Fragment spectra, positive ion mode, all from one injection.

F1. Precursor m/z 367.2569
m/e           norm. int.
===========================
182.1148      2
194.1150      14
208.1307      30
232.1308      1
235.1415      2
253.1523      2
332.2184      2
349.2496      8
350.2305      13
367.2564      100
Mass differences fit NH3 to 350.2305. Ion formula probably C18H36N2NaO4+. Estimated probability 0.75. Retention 3.4 min.

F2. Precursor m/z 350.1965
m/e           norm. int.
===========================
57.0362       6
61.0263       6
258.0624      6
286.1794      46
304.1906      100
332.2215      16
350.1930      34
Mass differences fit CH2O2 to 304.1906, CH2O2 + H2O to 286.1794. Ion formula probably C19H28NO5+. Estimated probability 0.84. Retention 3.4 min.

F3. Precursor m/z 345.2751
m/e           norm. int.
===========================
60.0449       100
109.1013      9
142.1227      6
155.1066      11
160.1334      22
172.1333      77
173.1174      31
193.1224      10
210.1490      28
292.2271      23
Ion formula probably C18H37N2O4+. This ion alone may not settle the call. Estimated probability 0.73. Retention 3.4 min.

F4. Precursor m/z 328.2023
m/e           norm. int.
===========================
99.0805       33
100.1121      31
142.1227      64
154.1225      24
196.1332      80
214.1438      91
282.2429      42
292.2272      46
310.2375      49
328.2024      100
Low-mass fragments fit 154.1225 C9H16NO+, 142.1227 C8H16NO+, 100.1121 C6H14N+, 99.0805 C6H11O+. Retention 3.7 min.

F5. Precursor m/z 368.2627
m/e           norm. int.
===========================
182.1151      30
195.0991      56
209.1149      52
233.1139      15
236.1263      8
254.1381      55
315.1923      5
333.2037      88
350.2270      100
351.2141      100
Composition C20H35N2O4+; not identified further. What was isolated is the M+1 isotope of that ion. Retention 3.8 min.

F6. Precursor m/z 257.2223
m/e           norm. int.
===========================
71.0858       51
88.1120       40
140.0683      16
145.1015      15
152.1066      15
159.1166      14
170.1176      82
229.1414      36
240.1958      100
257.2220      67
Mass differences fit NH3 to 240.1958. Ion formula probably C14H29N2O2+. Estimated probability 0.84. Retention 3.9 min.

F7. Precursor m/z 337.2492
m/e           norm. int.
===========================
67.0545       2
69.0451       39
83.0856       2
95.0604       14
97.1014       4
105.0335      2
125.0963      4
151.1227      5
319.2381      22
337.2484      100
Mass differences fit H2O to 319.2381. Likely formula C19H32N2O3 ([M+H]+, ion C19H33N2O3+). Estimated probability 0.72. Retention 4.2 min.

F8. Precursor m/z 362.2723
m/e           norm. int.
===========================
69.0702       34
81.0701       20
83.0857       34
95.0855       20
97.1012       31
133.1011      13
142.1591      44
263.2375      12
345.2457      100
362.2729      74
Mass differences fit NH3 to 345.2457. Low-mass fragments fit 142.1591 C9H20N+, 97.1012 C7H13+, 95.0855 C7H11+, 83.0857 C6H11+, 69.0702 C5H9+. Tentative formulas, best first: C19H40NO3S+ 0.84. Top candidate: [M+H]+ of C19H39NO3S. Retention 4.4 min.

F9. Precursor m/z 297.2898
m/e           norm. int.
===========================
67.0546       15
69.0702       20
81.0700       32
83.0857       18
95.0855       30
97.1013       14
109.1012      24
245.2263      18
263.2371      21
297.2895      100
Low-mass fragments fit 109.1012 C8H13+, 95.0855 C7H11+, 83.0857 C6H11+, 81.0700 C6H9+, 69.0702 C5H9+. Tentative formulas, best first: C18H37N2O+ 0.77. Top candidate: [M+H]+ of C18H36N2O. Retention 4.5 min.

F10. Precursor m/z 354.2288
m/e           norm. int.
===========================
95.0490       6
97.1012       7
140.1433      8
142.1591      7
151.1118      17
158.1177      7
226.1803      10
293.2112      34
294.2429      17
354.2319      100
Low-mass fragments fit 158.1177 C8H16NO2+, 151.1118 C10H15O+, 142.1591 C9H20N+, 140.1433 C9H18N+, 97.1012 C7H13+. Retention 4.8 min.

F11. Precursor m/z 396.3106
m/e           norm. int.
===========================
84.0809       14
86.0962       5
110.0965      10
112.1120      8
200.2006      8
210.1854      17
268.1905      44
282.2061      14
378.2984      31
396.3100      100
Ion formula probably C23H42NO4+. Estimated probability 0.77. Retention 4.8 min.

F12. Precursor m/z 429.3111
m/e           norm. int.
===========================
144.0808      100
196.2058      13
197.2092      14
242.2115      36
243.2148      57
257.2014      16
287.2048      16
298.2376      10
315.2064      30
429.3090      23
Ion formula probably C26H41N2O3+. Estimated probability 0.77. Retention 5.1 min.

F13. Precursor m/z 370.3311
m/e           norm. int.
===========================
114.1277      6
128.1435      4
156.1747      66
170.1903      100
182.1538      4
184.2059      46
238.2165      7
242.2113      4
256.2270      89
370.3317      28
Ion formula probably C22H44NO3+. Estimated probability 0.55. Retention 5.1 min.

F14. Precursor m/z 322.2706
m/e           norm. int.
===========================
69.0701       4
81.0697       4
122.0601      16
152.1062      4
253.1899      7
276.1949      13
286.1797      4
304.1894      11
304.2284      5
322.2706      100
Ion formula probably C18H37NNaO2+. This ion alone may not settle the call. Retention 5.1 min.

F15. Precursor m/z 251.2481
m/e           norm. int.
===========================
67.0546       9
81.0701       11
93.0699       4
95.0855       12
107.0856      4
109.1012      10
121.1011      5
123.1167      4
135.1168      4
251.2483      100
Ion formula probably C16H31N2+. This ion alone may not settle the call. Estimated probability 0.87. Retention 5.2 min.

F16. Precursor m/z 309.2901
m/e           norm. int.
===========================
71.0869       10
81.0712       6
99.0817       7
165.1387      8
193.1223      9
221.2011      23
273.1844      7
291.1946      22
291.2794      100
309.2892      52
Mass differences fit H2O to 291.2794. Likely formula C19H36N2O ([M+H]+, ion C19H37N2O+). Estimated probability 0.78. Retention 5.3 min.

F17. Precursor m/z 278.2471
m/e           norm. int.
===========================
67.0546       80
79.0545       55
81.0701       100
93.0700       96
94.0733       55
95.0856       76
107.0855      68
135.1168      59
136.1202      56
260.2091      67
Composition C18H32NO+; not identified further. This scan alone may not settle the call. Estimated probability 0.91. Retention 5.5 min.

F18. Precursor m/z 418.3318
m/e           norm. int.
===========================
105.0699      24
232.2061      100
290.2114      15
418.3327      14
Likely formula C26H43NO3 ([M+H]+, ion C26H44NO3+). Estimated probability 0.77. Retention 5.5 min.

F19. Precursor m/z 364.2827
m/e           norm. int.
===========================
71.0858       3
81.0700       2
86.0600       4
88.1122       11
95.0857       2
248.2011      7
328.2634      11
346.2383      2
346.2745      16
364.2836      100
Low-mass fragments fit 95.0857 C7H11+, 88.1122 C5H14N+, 86.0600 C4H8NO+, 81.0700 C6H9+, 71.0858 C5H11+. Retention 5.7 min.

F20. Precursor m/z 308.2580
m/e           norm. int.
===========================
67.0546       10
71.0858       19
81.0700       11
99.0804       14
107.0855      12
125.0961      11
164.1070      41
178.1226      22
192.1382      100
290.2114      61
Ion formula probably C19H34NO2+. Estimated probability 0.66. Retention 6.2 min.
Possible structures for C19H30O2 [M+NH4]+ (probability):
- 4-Androstenediol, CC12CCC(O)C=C1CCC1C2CCC2(C)C(O)CCC12: 7%
- androst-5-en-3beta,17beta-diol, CC12CCC(O)CC1=CCC1C2CCC2(C)C(O)CCC12: 3%
- none of these: 90%

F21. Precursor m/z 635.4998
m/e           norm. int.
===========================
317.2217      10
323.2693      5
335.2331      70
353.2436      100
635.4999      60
Tentative formulas, best first: C37H67N2O6+ 0.83. Retention 6.3 min.

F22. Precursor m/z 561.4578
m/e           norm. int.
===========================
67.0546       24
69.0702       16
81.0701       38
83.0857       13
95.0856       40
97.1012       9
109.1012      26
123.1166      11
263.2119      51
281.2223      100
Low-mass fragments fit 109.1012 C8H13+, 95.0856 C7H11+, 81.0701 C6H9+, 69.0702 C5H9+, 67.0546 C5H7+. Retention 6.5 min.

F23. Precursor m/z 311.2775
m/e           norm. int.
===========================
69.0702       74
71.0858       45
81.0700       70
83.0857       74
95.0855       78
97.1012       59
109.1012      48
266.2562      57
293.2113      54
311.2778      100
Mass differences fit CH3NO to 266.2562. Composition C19H36NO2+; not identified further. What was isolated is the M+1 isotope of that ion. Estimated probability 0.91. Retention 6.6 min.

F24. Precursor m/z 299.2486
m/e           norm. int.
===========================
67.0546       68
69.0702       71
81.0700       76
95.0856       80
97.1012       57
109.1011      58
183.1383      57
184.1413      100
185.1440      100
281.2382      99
Mass differences fit H2O to 281.2382. Low-mass fragments fit 109.1011 C8H13+, 95.0856 C7H11+, 81.0700 C6H9+, 69.0702 C5H9+, 67.0546 C5H7+. Retention 6.9 min.

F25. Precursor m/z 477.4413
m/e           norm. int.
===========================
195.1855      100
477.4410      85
Tentative formulas, best first: C30H57N2O2+ 0.84. Retention 7.2 min.

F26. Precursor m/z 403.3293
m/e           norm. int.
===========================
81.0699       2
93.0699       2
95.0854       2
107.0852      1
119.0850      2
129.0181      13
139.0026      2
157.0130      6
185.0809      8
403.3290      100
Low-mass fragments fit 157.0130 C6H5O5+, 129.0181 C5H5O4+, 95.0854 C7H11+, 93.0699 C7H9+, 81.0699 C6H9+. Retention 7.3 min.

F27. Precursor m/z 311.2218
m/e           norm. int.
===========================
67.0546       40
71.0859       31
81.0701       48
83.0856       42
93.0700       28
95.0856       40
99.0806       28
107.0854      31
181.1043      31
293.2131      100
Composition C18H31O4+; not identified further. Estimated probability 1.00. Retention 7.4 min.

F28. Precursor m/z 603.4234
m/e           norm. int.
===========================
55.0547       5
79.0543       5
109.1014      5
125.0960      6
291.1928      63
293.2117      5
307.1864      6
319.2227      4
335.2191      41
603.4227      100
Low-mass fragments fit 125.0960 C8H13O+, 109.1014 C8H13+, 79.0543 C6H7+. Retention 7.8 min.

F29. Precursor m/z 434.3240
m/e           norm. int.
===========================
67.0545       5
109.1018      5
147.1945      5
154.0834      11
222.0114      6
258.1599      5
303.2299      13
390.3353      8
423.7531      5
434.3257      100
Mass differences fit CO2 to 390.3353. Ion formula probably C24H45NNaO4+. This ion alone may not settle the call. Estimated probability 0.75. Retention 8.0 min.

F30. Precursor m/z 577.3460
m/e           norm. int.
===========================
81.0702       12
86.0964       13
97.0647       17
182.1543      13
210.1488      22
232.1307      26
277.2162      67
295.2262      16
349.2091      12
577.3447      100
Low-mass fragments fit 97.0647 C6H9O+, 86.0964 C5H12N+, 81.0702 C6H9+. Possible markers: 86.0964 (leucine or isoleucine immonium). Retention 8.4 min.

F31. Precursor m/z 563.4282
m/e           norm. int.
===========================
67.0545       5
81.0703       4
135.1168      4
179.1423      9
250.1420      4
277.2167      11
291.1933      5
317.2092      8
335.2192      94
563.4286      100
Low-mass fragments fit 67.0545 C5H7+. Tentative formulas, best first: C32H60NaO6+ 0.21. Retention 8.6 min.

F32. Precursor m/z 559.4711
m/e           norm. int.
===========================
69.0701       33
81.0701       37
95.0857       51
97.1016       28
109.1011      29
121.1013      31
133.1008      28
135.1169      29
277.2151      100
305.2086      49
Low-mass fragments fit 135.1169 C10H15+, 109.1011 C8H13+, 95.0857 C7H11+, 81.0701 C6H9+, 69.0701 C5H9+. Retention 8.9 min.

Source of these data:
Source given for the study: environmental samples
Instrument: Q Exactive
Run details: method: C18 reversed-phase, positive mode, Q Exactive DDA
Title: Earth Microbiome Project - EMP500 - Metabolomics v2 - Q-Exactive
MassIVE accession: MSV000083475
